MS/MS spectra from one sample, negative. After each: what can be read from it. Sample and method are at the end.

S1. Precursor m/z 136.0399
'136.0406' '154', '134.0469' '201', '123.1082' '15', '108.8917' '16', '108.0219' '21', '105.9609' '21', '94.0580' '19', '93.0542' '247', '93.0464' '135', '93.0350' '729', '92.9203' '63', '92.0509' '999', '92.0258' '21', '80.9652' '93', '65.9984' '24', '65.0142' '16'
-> Neutral losses: HNCO to 93.0350, CO2 to 92.0509. No confident formula. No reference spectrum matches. The spectrum may be mixed. RT 476 s. Collision energy 40.

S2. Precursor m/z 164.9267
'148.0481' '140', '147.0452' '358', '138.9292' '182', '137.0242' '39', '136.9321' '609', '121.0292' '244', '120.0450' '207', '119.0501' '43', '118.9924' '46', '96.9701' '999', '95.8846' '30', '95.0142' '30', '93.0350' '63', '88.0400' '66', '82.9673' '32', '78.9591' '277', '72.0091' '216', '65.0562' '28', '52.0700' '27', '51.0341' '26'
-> Neutral losses: CO to 136.9321. No confident formula. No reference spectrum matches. The spectrum may be mixed. RT 476 s. Collision energy 40.

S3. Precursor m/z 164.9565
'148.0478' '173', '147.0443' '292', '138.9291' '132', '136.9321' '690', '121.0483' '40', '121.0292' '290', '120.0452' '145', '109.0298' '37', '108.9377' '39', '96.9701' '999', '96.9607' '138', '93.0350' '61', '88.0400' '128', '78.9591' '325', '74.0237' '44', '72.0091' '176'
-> No confident formula. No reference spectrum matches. The spectrum may be mixed. RT 476 s. Collision energy 40.

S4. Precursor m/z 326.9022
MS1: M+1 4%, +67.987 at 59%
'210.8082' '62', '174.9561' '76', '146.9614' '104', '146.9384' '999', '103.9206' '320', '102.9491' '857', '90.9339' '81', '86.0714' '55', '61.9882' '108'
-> Reads as inorganic or metal-containing ion. Confidence 0.80. RT 476 s. Collision energy 40.

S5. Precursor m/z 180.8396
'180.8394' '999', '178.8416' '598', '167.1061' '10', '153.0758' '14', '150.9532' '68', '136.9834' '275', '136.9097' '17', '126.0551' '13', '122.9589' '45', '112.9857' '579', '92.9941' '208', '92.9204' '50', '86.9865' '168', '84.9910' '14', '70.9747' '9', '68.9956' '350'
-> Reads as inorganic or metal-containing ion. Confidence 0.80. The spectrum may be mixed. RT 477 s. Collision energy 40.

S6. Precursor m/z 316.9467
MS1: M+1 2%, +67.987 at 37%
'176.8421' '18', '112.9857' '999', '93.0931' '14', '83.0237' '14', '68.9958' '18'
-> Reads as inorganic or metal-containing ion. A better scan would help confirm this. Confidence 0.78. RT 477 s. Collision energy 40.

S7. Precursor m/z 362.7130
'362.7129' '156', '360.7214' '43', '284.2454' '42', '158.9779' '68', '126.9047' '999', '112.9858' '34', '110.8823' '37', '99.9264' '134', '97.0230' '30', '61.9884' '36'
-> Reads as inorganic or metal-containing ion. Confidence 0.80. RT 477 s. Collision energy 40.

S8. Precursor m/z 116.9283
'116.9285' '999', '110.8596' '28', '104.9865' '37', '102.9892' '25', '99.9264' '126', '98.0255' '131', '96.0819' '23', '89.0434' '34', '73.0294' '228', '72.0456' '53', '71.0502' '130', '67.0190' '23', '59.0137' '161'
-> No confident formula. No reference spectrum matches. RT 477 s. Collision energy 40.

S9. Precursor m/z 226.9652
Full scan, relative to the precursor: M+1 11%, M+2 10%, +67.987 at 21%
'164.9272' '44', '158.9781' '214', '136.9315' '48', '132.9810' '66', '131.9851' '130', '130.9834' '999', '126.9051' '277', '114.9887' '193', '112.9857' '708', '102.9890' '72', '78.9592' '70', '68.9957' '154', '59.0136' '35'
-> Reads as inorganic or metal-containing ion. Confidence 0.80. RT 477 s. Collision energy 40.

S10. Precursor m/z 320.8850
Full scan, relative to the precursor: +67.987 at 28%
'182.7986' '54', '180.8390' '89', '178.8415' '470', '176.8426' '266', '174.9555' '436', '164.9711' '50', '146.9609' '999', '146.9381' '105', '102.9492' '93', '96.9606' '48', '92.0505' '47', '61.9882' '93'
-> Reads as inorganic or metal-containing ion. Confidence 0.80. RT 478 s. Collision energy 40.

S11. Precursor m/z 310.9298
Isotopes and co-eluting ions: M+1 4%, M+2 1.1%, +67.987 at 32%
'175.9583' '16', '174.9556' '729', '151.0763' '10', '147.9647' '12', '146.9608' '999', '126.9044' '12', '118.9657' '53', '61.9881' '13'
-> Reads as inorganic or metal-containing ion. Confidence 0.80. RT 478 s. Collision energy 40.

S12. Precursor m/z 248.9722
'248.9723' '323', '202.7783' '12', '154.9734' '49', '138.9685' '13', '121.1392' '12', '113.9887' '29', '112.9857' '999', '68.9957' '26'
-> Reads as inorganic or metal-containing ion. Confidence 0.80. The spectrum may be mixed. RT 478 s. Collision energy 40.

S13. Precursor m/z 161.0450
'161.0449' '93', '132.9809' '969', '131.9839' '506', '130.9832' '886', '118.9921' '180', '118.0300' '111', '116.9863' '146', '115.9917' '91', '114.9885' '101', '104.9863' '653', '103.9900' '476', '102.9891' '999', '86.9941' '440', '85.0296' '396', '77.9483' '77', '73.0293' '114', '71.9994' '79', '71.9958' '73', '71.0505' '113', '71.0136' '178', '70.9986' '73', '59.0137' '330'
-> No confident formula. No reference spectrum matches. The spectrum may be mixed. RT 479 s. Collision energy 40.

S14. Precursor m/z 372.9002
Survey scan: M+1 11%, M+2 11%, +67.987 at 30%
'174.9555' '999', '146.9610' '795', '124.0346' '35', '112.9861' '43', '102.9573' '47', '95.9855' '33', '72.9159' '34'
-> Reads as inorganic or metal-containing ion. Confidence 0.80. RT 479 s. Collision energy 40.

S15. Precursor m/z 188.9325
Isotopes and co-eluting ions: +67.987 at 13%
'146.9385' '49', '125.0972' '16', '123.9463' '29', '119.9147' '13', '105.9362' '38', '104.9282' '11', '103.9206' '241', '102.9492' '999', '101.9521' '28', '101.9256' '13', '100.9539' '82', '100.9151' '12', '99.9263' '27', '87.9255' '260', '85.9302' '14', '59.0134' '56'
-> Reads as inorganic or metal-containing ion. Confidence 0.80. RT 479 s. Collision energy 40.

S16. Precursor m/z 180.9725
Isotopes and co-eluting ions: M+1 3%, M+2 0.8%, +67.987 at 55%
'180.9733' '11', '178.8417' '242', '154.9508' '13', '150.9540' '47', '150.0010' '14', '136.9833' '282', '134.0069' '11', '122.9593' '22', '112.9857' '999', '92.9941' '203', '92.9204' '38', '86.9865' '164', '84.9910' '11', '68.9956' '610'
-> Likely Trifluoroacetic acid, O=C(O)C(F)(F)F (C2HF3O2, [M-H+HCOONa]-). This ion alone may not settle the call. Confidence 0.75. RT 479 s. Collision energy 40.
Peak assignments: 68.9956 CF3-; 86.9865 CHFNaO2- loss of C2F2O2; 112.9857 C2F3O2- loss of CHNaO2; 136.9833 C2HF3NaO2- loss of CO2; 180.9733 precursor

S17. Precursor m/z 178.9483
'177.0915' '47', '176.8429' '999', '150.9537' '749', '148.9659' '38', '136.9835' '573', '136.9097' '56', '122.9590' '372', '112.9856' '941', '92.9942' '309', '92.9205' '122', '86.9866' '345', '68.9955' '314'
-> Reads as inorganic or metal-containing ion. Confidence 0.80. The spectrum may be mixed. RT 479 s. Collision energy 40.

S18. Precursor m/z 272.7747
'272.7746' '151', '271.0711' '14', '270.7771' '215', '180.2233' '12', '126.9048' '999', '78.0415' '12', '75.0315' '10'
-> Reads as inorganic or metal-containing ion. Confidence 0.65. RT 479 s. Collision energy 40.

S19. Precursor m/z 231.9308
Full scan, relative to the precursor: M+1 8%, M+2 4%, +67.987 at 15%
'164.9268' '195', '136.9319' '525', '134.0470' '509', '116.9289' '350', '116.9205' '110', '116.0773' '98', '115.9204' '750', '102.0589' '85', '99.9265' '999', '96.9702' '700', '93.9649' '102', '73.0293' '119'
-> Reads as inorganic or metal-containing ion. Confidence 0.80. RT 480 s. Collision energy 40.

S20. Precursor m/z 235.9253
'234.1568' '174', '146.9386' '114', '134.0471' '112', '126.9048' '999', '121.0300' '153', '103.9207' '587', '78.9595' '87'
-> Reads as inorganic or metal-containing ion. Confidence 0.80. RT 480 s. Collision energy 40.

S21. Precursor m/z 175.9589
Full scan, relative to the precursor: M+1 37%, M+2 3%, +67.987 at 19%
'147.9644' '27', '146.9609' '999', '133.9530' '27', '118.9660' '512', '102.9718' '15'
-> Reads as inorganic or metal-containing ion. Confidence 0.80. RT 481 s. Collision energy 40.

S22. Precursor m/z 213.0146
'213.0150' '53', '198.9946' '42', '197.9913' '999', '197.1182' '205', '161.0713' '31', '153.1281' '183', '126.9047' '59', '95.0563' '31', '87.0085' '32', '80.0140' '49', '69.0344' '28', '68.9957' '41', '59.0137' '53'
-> Ion formula probably C7H5N2O6-. The call may need more than this one scan. Confidence 0.81. The spectrum may be mixed. RT 481 s. Collision energy 40.
Peak assignments: 80.0140 C4H2NO-; 213.0150 precursor

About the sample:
Source: Caenorhabditis elegans
Preparation in this study: Pooled samples resuspended in 120 uL water; HSS T3 UPLC, water/acetonitrile with 0.1% formic acid gradient; Q Exactive Orbitrap, positive and negative, 70-1000 m/z, data-dependent MS/MS.
This injection: fraction: 4.5-5 min; method: negative mode; treatment: heat shock; fractionation: fraction 4.5-5 min
Study: Heatshock response of C. elegans using IROA (II)
